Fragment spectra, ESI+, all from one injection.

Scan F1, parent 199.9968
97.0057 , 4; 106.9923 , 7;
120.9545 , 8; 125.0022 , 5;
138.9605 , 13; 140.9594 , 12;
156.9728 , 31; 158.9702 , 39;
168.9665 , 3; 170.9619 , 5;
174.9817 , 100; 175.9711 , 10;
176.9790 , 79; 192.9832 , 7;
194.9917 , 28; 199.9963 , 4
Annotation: Reads as inorganic or metal-containing ion. (p = 0.80). RT 4.3 min.

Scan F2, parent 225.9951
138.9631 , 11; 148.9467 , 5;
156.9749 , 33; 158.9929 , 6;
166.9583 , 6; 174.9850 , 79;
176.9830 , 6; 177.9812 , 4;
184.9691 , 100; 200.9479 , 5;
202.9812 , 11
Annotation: Reads as inorganic or metal-containing ion. (p = 0.80). RT 4.3 min.

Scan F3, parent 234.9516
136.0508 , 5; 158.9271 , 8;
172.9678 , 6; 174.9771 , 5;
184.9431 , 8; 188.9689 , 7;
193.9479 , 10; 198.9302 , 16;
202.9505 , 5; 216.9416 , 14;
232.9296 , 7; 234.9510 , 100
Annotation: Reads as inorganic or metal-containing ion. (p = 0.80). RT 4.3 min.

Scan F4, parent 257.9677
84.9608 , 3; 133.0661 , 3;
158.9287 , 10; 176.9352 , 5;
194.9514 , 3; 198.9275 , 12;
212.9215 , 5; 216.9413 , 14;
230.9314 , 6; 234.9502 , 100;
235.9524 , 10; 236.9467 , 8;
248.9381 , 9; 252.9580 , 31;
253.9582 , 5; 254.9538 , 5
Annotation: Reads as inorganic or metal-containing ion. (p = 0.80). RT 4.4 min.

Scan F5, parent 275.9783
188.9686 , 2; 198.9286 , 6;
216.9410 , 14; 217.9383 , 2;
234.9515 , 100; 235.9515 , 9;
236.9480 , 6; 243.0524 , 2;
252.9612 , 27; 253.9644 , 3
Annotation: Reads as inorganic or metal-containing ion. (p = 0.80). RT 4.5 min.

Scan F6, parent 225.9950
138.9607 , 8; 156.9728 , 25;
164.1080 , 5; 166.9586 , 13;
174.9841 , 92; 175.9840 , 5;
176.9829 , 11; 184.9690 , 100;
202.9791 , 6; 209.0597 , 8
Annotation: Reads as inorganic or metal-containing ion. (p = 0.80). RT 4.5 min.

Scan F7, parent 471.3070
81.0696 , 2; 84.0811 , 5 C5H10N+;
102.0913 , 100 C5H12NO+; 103.0957 , 4;
123.1168 , 26 C9H15+; 124.1190 , 5;
128.1072 , 9 C7H14NO+; 184.1691 , 7 C11H22NO+;
302.1925 , 4; 428.8413 , 2;
471.3068 , 44 C24H43N2O7+ precursor
Annotation: C24H43N2O7+; most likely C24H42N2O7 as [M+H]+. No structure assigned. (p = 0.80). RT 4.6 min.

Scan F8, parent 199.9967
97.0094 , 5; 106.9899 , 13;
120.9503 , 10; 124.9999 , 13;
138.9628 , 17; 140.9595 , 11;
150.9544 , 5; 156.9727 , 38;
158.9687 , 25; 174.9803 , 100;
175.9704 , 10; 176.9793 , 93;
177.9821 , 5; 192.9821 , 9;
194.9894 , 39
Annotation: Reads as inorganic or metal-containing ion. (p = 0.80). RT 4.8 min.

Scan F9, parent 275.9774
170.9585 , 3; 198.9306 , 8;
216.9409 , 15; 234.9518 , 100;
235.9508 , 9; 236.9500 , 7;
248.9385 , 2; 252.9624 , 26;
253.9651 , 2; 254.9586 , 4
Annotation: Reads as inorganic or metal-containing ion. (p = 0.80). RT 4.8 min.

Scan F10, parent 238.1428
91.0548 , 5 C7H7+; 109.0641 , 7 C7H9O+;
109.1016 , 4 C8H13+; 119.0858 , 11 C9H11+;
136.1114 , 21 C9H14N+; 137.0973 , 5;
148.0754 , 27 C9H10NO+ (loss of C4H10O2); 150.1279 , 8 C10H16N+ (loss of C3H4O3);
168.9714 , 4; 178.1224 , 100 C11H16NO+ (loss of C2H4O2);
179.1241 , 7
Annotation: C13H20NO3+; most likely C13H19NO3 as [M+H]+. No structure assigned. (p = 0.86). RT 4.8 min.

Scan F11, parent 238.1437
108.0799 , 3; 109.0665 , 6;
119.0850 , 7 C9H11+; 135.0818 , 3;
136.1121 , 23 C9H14N+; 137.0967 , 4 C9H13O+;
137.1151 , 3; 148.0757 , 22 C9H10NO+ (loss of C4H10O2);
149.0775 , 3; 150.1275 , 5 C10H16N+ (loss of C3H4O3);
162.0966 , 3; 166.0826 , 3;
178.1222 , 100 C11H16NO+ (loss of C2H4O2); 179.1239 , 8;
235.9526 , 4; 238.1427 , 11 C13H20NO3+ precursor
Annotation: C13H20NO3+; most likely C13H19NO3 as [M+H]+. No structure assigned. (p = 0.89). RT 4.9 min.

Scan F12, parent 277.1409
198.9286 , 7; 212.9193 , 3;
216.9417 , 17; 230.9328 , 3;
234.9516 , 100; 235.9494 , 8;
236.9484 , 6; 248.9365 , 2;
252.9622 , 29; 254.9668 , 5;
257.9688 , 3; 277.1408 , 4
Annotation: Reads as inorganic or metal-containing ion. (p = 0.80). RT 4.9 min.

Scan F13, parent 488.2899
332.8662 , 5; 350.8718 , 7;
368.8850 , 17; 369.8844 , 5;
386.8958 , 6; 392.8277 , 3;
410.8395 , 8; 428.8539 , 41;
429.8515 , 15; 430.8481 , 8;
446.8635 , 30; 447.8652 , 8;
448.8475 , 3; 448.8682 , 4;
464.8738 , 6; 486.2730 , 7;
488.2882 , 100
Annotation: Ion formula probably C28H39N3NaO3+. This scan alone may not settle the call. Much of the strong signal is not assigned to this ion. RT 5.0 min.

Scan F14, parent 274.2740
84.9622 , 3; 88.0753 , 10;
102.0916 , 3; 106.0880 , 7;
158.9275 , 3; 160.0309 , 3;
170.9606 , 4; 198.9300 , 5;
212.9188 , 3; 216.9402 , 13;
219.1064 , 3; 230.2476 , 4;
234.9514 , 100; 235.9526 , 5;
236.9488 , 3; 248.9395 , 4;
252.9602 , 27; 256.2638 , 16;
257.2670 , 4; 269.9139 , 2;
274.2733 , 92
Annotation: Composition C16H36NO2+; not identified further. Much of the strong signal is not assigned to this ion. RT 5.2 min.

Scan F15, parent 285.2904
105.0702 , 7 C8H9+; 133.0641 , 19;
183.1738 , 4 C12H23O+; 184.0732 , 4;
240.2313 , 100 C15H30NO+ (loss of C2H7N); 241.2372 , 8;
242.2410 , 4; 243.0529 , 18;
244.9384 , 5; 260.9152 , 7;
262.9420 , 4; 269.9194 , 22;
281.0744 , 4; 285.2871 , 5 C17H37N2O+ precursor
Annotation: C17H37N2O+; most likely C17H36N2O as [M+H]+. No structure assigned. (p = 0.71). RT 5.3 min.
Candidates for C17H36N2O [M+H]+, with the chance of each: N-[3-(Dimethylamino)propyl]dodecanamide, CCCCCCCCCCCC(=O)NCCCN(C)C (0.13); N-[2-(dimethylamino)ethyl]tridecanamide, CCCCCCCCCCCCC(=O)NCCN(C)C (0.09); something else (0.78)

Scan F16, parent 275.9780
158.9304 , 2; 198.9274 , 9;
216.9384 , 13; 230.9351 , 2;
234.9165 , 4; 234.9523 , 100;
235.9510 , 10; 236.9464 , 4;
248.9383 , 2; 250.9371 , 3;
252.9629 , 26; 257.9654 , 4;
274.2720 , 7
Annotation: Reads as inorganic or metal-containing ion. (p = 0.80). RT 5.3 min.

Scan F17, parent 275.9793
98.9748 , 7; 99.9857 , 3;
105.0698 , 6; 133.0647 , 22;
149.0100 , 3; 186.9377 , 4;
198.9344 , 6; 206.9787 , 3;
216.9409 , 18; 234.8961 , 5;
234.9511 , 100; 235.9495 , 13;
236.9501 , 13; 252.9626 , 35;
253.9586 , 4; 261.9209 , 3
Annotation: Reads as inorganic or metal-containing ion. (p = 0.80). RT 5.4 min.

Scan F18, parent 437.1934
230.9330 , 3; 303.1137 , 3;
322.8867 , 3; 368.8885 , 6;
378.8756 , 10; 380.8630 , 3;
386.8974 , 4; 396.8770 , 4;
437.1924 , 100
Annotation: Ion formula probably C24H30NaO6+. RT 5.5 min.

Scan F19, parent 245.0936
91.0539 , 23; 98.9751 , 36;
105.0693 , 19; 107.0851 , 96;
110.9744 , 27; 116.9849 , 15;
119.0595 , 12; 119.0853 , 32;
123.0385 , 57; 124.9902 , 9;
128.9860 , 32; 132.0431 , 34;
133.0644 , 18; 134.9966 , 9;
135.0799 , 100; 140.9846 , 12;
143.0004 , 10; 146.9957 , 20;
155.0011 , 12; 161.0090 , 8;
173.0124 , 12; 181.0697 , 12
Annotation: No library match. Formula: undetermined. RT 5.7 min.

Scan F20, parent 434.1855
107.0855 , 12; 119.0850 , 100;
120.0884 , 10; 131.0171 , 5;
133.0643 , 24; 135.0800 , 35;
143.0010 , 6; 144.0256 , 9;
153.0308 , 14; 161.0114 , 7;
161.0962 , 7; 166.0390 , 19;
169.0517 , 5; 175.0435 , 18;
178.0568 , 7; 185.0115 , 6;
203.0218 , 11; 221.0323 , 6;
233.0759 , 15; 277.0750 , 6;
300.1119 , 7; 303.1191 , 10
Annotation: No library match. Formula: undetermined. RT 5.7 min.

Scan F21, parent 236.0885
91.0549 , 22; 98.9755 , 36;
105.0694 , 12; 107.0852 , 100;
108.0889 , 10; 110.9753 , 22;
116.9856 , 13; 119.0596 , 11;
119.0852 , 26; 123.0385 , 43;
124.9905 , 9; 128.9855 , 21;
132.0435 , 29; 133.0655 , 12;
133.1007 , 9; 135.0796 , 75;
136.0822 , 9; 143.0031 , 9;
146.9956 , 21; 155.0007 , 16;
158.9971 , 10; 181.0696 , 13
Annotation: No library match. Formula: undetermined. RT 5.7 min.

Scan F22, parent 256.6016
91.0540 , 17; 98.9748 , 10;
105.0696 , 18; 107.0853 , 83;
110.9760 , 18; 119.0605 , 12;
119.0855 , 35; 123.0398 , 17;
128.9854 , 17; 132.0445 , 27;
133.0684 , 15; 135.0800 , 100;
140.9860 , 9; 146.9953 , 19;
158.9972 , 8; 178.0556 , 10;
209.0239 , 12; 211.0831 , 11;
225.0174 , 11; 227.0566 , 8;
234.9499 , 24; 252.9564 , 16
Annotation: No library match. Formula: undetermined. RT 5.8 min.

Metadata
Organism: Mus musculus
Acquired on: impact
Preparation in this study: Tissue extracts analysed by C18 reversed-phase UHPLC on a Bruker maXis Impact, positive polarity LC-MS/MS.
Material: uterus
Method: C18 RP-UHPLC positive maXis Impact
Treatment: Candida colonization
Tags: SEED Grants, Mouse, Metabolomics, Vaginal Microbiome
